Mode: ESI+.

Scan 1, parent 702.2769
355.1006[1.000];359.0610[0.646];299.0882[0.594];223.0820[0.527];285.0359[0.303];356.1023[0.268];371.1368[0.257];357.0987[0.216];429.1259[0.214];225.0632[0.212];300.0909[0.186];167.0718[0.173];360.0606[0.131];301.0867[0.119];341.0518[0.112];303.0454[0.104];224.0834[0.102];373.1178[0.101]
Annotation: Reads as siloxane background ion. This scan alone may not settle the call. Elutes at 12.9 min.

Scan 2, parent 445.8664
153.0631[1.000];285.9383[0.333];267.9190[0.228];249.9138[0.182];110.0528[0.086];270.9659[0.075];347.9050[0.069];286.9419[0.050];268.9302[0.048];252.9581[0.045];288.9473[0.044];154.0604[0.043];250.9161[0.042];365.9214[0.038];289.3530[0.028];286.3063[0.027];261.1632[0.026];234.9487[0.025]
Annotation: Reads as inorganic or metal-containing ion. This scan alone may not settle the call. Elutes at 4.3 min.

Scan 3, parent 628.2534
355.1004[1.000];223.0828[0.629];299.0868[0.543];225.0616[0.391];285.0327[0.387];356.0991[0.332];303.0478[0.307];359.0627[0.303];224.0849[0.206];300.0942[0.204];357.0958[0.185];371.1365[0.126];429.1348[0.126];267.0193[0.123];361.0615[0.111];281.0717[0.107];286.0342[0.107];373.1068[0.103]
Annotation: Reads as siloxane background ion. This scan alone may not settle the call. Elutes at 12.3 min.

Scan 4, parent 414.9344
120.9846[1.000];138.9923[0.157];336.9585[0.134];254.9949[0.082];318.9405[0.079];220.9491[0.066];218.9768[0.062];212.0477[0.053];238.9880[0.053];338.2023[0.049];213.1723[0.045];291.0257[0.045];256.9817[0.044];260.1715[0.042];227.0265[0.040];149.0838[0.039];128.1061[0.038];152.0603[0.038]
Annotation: Reads as inorganic or metal-containing ion. This scan alone may not settle the call. Elutes at 4.8 min.

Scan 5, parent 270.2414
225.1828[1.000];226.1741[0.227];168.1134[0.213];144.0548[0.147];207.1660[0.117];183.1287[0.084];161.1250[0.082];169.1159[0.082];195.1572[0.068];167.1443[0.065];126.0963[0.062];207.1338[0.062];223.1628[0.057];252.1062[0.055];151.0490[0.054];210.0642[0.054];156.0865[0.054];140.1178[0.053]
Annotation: Tentative composition C16H32NO2+. This scan alone may not settle the call. Elutes at 12.4 min.

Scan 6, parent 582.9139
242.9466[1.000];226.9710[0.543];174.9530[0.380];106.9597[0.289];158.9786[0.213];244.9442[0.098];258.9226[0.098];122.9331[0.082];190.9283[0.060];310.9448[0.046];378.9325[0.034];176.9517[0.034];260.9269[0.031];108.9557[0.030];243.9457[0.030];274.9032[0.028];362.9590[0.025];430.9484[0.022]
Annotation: Reads as inorganic or metal-containing ion. Elutes at 1.2 min.

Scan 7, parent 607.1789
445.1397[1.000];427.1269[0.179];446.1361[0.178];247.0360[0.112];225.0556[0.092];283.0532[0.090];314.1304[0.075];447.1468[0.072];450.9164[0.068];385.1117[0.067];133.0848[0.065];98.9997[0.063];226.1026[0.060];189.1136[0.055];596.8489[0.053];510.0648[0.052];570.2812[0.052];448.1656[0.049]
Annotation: Candidate ion formulas, none certain: C32H31O12+ 0.25; C27H31N2O14+ 0.11. Elutes at 5.4 min.

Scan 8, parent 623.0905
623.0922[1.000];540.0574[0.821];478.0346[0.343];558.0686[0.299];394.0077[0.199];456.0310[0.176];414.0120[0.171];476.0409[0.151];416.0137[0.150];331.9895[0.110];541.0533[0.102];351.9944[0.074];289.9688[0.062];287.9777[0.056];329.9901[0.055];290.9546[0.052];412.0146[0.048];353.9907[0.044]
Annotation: Candidate ion formulas, none certain: C18H29N2O18P2+ 0.08. Elutes at 12.3 min.

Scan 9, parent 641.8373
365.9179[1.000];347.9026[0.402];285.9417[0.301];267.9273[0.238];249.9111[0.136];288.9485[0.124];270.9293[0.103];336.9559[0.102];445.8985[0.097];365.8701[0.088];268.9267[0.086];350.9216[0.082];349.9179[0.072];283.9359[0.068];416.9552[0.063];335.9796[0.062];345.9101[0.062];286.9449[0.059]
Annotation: Reads as inorganic or metal-containing ion. Elutes at 4.8 min.

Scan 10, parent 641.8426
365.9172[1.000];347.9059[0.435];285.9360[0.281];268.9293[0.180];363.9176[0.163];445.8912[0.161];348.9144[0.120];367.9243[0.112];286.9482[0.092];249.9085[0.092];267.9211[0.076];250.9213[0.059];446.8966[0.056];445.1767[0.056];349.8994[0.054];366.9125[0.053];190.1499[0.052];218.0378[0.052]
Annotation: Reads as inorganic or metal-containing ion. Elutes at 5.0 min.

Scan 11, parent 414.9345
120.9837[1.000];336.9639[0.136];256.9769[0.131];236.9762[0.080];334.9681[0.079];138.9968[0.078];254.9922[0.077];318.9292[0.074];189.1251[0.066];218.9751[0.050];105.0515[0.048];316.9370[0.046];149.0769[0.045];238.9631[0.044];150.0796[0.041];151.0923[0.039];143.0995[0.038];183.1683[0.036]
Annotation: Reads as inorganic or metal-containing ion. Elutes at 4.9 min.

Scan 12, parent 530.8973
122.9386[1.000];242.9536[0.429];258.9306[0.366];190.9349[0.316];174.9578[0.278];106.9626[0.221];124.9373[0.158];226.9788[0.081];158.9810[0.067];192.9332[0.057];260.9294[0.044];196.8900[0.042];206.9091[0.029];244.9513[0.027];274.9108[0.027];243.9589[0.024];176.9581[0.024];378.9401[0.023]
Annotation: Reads as inorganic or metal-containing ion. This scan alone may not settle the call. Elutes at 1.3 min.

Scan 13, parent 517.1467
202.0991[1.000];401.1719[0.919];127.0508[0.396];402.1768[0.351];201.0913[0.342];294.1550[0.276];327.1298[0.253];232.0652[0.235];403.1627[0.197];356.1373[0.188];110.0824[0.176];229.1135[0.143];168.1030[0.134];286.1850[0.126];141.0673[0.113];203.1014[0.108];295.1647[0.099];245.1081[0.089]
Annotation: Candidate ion formulas, none certain: C21H29N2O11S+ 0.08. Elutes at 2.2 min.

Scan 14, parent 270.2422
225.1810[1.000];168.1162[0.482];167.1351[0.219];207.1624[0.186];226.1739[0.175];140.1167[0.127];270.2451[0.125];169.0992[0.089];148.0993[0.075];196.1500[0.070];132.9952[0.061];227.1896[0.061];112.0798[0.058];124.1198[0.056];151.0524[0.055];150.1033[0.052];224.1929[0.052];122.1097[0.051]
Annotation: Tentative composition C16H32NO2+. This scan alone may not settle the call. Some main peaks are unassigned, so the spectrum may be mixed. Elutes at 14.1 min.

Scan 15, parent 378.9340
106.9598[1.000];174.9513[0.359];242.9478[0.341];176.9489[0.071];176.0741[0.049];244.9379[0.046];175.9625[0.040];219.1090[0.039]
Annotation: Reads as inorganic or metal-containing ion. Elutes at 1.2 min.

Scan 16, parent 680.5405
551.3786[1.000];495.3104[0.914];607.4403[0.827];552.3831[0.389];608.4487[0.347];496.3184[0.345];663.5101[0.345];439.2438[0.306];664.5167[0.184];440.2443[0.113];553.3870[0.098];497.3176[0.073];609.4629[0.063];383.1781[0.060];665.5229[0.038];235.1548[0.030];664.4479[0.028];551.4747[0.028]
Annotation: Candidate ion formulas, none certain: C47H70NO2+ 0.41. Precursor loses NH3 to 663.5101. Elutes at 13.4 min.

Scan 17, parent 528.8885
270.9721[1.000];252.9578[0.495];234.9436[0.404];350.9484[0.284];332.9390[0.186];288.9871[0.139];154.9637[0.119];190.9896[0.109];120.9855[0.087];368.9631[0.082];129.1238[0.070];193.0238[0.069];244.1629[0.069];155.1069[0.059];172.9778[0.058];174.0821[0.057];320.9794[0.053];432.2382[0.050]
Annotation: Reads as inorganic or metal-containing ion. Elutes at 4.7 min.

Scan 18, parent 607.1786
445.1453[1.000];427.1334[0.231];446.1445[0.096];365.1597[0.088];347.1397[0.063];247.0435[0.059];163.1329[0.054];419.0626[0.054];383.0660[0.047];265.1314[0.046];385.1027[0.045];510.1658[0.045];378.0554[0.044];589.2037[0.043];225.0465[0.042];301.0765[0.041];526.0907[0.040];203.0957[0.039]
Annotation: Candidate ion formulas, none certain: C27H31N2O14+ 0.10. Elutes at 5.4 min.

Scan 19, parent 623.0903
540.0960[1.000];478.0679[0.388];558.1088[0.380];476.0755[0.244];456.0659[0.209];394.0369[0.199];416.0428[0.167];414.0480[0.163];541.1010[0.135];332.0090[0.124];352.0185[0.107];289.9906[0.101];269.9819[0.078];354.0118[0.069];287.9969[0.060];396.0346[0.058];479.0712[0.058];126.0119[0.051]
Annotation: Candidate ion formulas, none certain: C18H29N2O18P2+ 0.09. Elutes at 11.1 min.

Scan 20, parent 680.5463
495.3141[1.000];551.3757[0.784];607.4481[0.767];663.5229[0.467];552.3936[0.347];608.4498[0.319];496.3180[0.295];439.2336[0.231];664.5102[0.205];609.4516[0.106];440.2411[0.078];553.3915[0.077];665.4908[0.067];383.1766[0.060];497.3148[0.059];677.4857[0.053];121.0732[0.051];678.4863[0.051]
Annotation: Candidate ion formulas, none certain: C40H74NO7+ 0.68; C35H74N3O9+ 0.15. Top candidate: [M+NH4]+ of C40H70O7. Precursor loses NH3 to 663.5229. Elutes at 13.3 min.

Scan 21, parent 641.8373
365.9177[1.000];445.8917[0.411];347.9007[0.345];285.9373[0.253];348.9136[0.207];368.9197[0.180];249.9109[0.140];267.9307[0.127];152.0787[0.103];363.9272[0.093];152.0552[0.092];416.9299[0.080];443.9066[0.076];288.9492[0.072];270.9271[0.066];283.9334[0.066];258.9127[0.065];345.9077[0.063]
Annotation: Reads as inorganic or metal-containing ion. This scan alone may not settle the call. Elutes at 4.8 min.

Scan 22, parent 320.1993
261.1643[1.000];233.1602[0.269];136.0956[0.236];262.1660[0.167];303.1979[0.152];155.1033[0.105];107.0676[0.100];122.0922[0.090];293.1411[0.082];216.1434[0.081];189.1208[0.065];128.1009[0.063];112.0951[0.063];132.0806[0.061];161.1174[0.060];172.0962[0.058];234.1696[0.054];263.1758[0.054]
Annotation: Candidate ion formulas, none certain: C15H31NO4P+ 0.30. Fragments with one fitting formula: 136.0956 C5H14NO3+. Elutes at 6.1 min.

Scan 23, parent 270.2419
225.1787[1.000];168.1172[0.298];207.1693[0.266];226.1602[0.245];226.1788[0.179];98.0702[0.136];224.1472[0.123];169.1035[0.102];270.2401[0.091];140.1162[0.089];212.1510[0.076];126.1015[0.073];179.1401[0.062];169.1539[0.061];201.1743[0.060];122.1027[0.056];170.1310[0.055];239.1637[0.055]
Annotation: Tentative composition C16H32NO2+. This scan alone may not settle the call. Some main peaks are unassigned, so the spectrum may be mixed. Elutes at 13.0 min.

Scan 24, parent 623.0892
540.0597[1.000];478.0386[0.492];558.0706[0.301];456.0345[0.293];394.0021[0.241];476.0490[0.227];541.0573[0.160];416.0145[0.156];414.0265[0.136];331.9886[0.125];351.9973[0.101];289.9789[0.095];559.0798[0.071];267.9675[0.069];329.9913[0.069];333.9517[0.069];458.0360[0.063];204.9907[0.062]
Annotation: Candidate ion formulas, none certain: C18H29N2O18P2+ 0.17. Elutes at 14.3 min.

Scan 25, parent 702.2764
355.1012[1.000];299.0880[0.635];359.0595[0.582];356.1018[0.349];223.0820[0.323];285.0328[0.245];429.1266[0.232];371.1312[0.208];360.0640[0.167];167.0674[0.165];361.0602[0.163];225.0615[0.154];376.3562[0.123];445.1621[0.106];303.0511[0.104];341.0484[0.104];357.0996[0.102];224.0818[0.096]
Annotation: Reads as siloxane background ion. This scan alone may not settle the call. Elutes at 12.8 min.

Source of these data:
Species named by the depositors: Colostethus panamansis
Instrument: maXis
Setting: dorsal skin
Medium: R2A broth
Extract: ethyl acetate
Project: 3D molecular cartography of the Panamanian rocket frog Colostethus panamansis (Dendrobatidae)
Keywords: Colostethus panamansis, 3D molecular cartography, skin-associated bacteria
